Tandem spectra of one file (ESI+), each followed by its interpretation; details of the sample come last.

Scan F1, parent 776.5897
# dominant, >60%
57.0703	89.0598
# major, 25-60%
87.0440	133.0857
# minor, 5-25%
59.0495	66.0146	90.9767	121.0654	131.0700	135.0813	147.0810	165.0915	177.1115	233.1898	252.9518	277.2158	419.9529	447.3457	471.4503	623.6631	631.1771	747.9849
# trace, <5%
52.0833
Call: C42H82NO11+; most likely C42H78O11 as [M+NH4]+. No structure assigned. Elutes at 8.5 min.
Peaks:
- 277.2158 C18H29O2+
- 233.1898 C16H25O+
- 165.0915 C10H13O2+
- 147.0810 C10H11O+
- 135.0813 C9H11O+
- 131.0700 C6H11O3+
- 121.0654 C8H9O+
- 87.0440 C4H7O2+
- 59.0495 C3H7O+
- 57.0703 C4H9+

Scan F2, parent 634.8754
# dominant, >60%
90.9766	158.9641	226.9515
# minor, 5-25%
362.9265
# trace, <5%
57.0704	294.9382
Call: Reads as inorganic or metal-containing ion. Elutes at 8.5 min.

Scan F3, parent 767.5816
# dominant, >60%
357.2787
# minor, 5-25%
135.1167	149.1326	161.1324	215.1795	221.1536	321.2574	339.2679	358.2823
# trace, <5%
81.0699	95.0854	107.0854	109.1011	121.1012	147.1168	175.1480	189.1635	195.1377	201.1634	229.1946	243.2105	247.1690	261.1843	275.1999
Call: Tentatively CC(CCC(=O)OC1CCC2(C)C(CCC3C2CC(O)C2(C)C(C(C)CCC(=O)O)CCC32)C1)C1CCC2C3CCC4CC(O)CCC4(C)C3CC(O)C12C or a related isomer (C48H78O7, [M+H]+). Class: Steroids and steroid derivatives. Elutes at 8.7 min.
Peaks:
- 357.2787 C24H37O2+
- 339.2679 C24H35O+
- 321.2574 C24H33+
- 275.1999 C18H27O2+
- 247.1690 C16H23O2+
- 221.1536 C14H21O2+
- 215.1795 C16H23+
- 195.1377 C12H19O2+
- 175.1480 C13H19+
- 161.1324 C12H17+
- 149.1326 C11H17+
- 147.1168 C11H15+
- 135.1167 C10H15+
- 121.1012 C9H13+
- 109.1011 C8H13+
- 81.0699 C6H9+

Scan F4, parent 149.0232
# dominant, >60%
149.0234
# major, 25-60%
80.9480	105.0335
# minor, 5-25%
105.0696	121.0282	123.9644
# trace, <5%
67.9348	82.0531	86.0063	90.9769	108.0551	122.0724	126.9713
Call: Tentative composition C8H5O3+. Elutes at 8.4 min.
Peaks:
- 149.0234 C8H5O3+ (precursor)
- 121.0282 C7H5O2+ (loss of CO)
- 105.0335 C7H5O+ (loss of CO2)

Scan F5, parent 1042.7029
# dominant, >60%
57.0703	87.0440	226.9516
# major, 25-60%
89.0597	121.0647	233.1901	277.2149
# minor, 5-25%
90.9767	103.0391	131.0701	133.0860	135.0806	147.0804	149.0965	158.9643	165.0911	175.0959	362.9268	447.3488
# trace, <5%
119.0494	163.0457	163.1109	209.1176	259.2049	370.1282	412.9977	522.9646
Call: Small ions: 149.0965 C10H13O+, 135.0806 C9H11O+, 133.0860 C6H13O3+, 131.0701 C6H11O3+, 121.0647 C8H9O+, 103.0391 C4H7O3+, 89.0597 C4H9O2+, 87.0440 C4H7O2+, 57.0703 C4H9+. No formula scored well. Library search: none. Elutes at 8.9 min.

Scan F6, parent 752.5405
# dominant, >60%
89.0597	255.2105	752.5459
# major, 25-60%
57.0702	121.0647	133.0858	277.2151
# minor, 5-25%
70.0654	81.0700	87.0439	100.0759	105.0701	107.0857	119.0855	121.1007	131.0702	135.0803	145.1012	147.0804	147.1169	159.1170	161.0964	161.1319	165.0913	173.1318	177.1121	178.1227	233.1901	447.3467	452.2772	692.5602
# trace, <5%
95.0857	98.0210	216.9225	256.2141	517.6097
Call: C44H75NNaO7+; most likely C44H75NO7 as [M+Na]+. No structure assigned. This ion alone may not settle the call. Elutes at 8.7 min.
Peaks:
- 752.5459 C44H75NNaO7+ (precursor)
- 452.2772 C26H39NNaO4+
- 447.3467 C28H47O4+
- 255.2105 C19H27+
- 233.1901 C16H25O+
- 178.1227 C11H16NO+
- 173.1318 C13H17+
- 165.0913 C10H13O2+
- 161.1319 C12H17+
- 161.0964 C11H13O+
- 159.1170 C12H15+
- 147.1169 C11H15+
- 147.0804 C10H11O+
- 145.1012 C11H13+
- 135.0803 C9H11O+
- 131.0702 C6H11O3+
- 121.1007 C9H13+
- 121.0647 C8H9O+
- 119.0855 C9H11+
- 107.0857 C8H11+
- 105.0701 C8H9+
- 100.0759 C5H10NO+
- 98.0210 C2H5NNaO2+
- 95.0857 C7H11+
- 87.0439 C4H7O2+
- 81.0700 C6H9+
- 70.0654 C4H8N+
- 57.0702 C4H9+

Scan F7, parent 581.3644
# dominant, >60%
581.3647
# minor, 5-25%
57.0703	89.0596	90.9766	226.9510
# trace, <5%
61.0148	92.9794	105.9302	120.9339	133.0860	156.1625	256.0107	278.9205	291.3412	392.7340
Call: The ion is C30H54NaO9+. This ion alone may not settle the call. Elutes at 8.5 min.

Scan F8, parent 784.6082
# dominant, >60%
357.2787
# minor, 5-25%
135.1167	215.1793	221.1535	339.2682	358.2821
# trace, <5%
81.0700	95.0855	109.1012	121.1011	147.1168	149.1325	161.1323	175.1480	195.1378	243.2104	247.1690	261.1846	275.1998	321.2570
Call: Tentative composition C48H82NO7+. Elutes at 8.7 min.
Structure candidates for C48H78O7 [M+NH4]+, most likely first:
- CC(CCC(=O)O)C1CCC2C3C(O)CC4CC(OC(=O)CCC(C)C5CCC6C7CCC8CC(O)CCC8(C)C7CC(O)C56C)CCC4(C)C3CCC12C, p=0.15
- CC(CCC(=O)OC1CCC2(C)C(C1)CC(O)C1C2CCC2(C)C(C(C)CCC(=O)O)CCC12)C1CCC2C3C(O)CC4CC(O)CCC4(C)C3CCC12C, p=0.12
- CC(CCC(=O)OC(=O)CCC(C)C1CCC2C3C(O)CC4CC(O)CCC4(C)C3CCC12C)C1CCC2C3C(O)CC4CC(O)CCC4(C)C3CCC12C, p=0.03
- something else, p=0.70
Peaks:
- 357.2787 C24H37O2+
- 339.2682 C24H35O+
- 321.2570 C24H33+
- 247.1690 C16H23O2+
- 221.1535 C14H21O2+
- 215.1793 C16H23+
- 195.1378 C12H19O2+
- 161.1323 C12H17+
- 149.1325 C11H17+
- 135.1167 C10H15+
- 81.0700 C6H9+

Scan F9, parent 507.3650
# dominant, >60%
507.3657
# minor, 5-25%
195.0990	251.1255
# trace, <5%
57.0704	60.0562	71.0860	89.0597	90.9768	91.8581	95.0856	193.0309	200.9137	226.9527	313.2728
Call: Tentative composition C28H52NaO6+. Elutes at 8.8 min.
Peaks:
- 507.3657 C28H52NaO6+ (precursor)
- 313.2728 C19H37O3+ (loss of C9H15NaO3)
- 251.1255 C12H20NaO4+
- 195.0990 C9H16NaO3+
- 95.0856 C7H11+
- 71.0860 C5H11+
- 57.0704 C4H9+

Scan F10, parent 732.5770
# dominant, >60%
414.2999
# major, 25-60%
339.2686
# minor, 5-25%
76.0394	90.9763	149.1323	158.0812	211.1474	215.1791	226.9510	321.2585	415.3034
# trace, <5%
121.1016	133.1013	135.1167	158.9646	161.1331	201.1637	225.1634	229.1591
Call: C44H78NO7+; most likely C44H77NO7 as [M+H]+. No structure assigned. Elutes at 8.9 min.
Structure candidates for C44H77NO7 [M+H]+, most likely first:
- CCCCCCC(O)CCCCCCCCCCC(=O)OC1CCC2(C)C(CCC3C2CC(O)C2(C)C(C(C)CCC(=O)NCC(=O)O)CCC32)C1 (in silico), p=0.22
- something else, p=0.78
Peaks:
- 414.2999 C26H40NO3+
- 339.2686 C24H35O+
- 321.2585 C24H33+
- 229.1591 C16H21O+
- 215.1791 C16H23+
- 211.1474 C16H19+
- 161.1331 C12H17+
- 158.0812 C7H12NO3+
- 149.1323 C11H17+
- 135.1167 C10H15+
- 76.0394 C2H6NO2+

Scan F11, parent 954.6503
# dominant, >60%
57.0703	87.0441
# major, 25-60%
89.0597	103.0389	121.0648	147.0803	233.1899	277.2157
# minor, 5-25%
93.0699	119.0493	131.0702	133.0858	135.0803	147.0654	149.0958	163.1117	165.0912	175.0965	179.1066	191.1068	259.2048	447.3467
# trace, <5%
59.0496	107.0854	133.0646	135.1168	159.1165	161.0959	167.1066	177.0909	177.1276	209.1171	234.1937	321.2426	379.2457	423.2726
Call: Small ions: 163.1117 C11H15O+, 135.0803 C9H11O+, 133.0858 C6H13O3+, 131.0702 C6H11O3+, 121.0648 C8H9O+, 103.0389 C4H7O3+, 93.0699 C7H9+, 89.0597 C4H9O2+, 87.0441 C4H7O2+, 57.0703 C4H9+. No formula scored well. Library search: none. Elutes at 8.9 min.

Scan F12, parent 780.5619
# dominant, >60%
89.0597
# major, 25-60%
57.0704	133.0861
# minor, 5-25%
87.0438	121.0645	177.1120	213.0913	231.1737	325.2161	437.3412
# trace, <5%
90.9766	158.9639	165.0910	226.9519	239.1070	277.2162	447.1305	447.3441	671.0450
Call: Small ions: 133.0861 C6H13O3+, 89.0597 C4H9O2+, 87.0438 C4H7O2+, 57.0704 C4H9+. No formula scored well. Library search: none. Elutes at 8.8 min.

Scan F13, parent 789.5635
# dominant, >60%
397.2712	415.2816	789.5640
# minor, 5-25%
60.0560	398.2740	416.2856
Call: Tentatively CC(CCC(=O)OC1CCC2(C)C(CCC3C2CC(O)C2(C)C(C(C)CCC(=O)O)CCC32)C1)C1CCC2C3CCC4CC(O)CCC4(C)C3CC(O)C12C or a related isomer (C48H78O7, [M+Na]+). Class: Steroids and steroid derivatives. This ion alone may not settle the call. Elutes at 8.7 min.
Peaks:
- 789.5640 C48H78NaO7+ (precursor)
- 415.2816 C24H40NaO4+
- 397.2712 C24H38NaO3+

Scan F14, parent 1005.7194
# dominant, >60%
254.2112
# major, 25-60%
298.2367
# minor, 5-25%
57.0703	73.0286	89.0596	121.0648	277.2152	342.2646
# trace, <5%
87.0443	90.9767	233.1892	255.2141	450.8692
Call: Small ions: 121.0648 C8H9O+, 89.0596 C4H9O2+, 73.0286 C3H5O2+, 57.0703 C4H9+. No formula scored well. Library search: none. Elutes at 8.7 min.

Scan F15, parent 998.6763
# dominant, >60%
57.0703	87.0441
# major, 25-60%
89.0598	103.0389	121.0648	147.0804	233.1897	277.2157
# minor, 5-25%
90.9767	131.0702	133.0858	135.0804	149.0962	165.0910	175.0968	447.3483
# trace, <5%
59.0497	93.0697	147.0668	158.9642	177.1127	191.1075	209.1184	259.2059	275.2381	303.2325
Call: Small ions: 149.0962 C10H13O+, 135.0804 C9H11O+, 133.0858 C6H13O3+, 131.0702 C6H11O3+, 121.0648 C8H9O+, 103.0389 C4H7O3+, 89.0598 C4H9O2+, 87.0441 C4H7O2+, 57.0703 C4H9+. No formula scored well. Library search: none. Elutes at 8.9 min.

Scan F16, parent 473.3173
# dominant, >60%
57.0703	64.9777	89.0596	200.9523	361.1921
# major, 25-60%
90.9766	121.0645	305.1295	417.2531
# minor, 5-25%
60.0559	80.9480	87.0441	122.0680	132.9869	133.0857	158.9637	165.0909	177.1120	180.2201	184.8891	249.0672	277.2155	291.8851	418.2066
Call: Tentative composition C29H46O3P+. Elutes at 8.9 min.

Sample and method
Species: Homo sapiens
Mass spectrometer: Q Exactive
Method: C18 RP UHPLC positive, Q Exactive
Material: stool
Treatment: stored in buffer
Data set: Neurogerm Core buffer-stored samples.
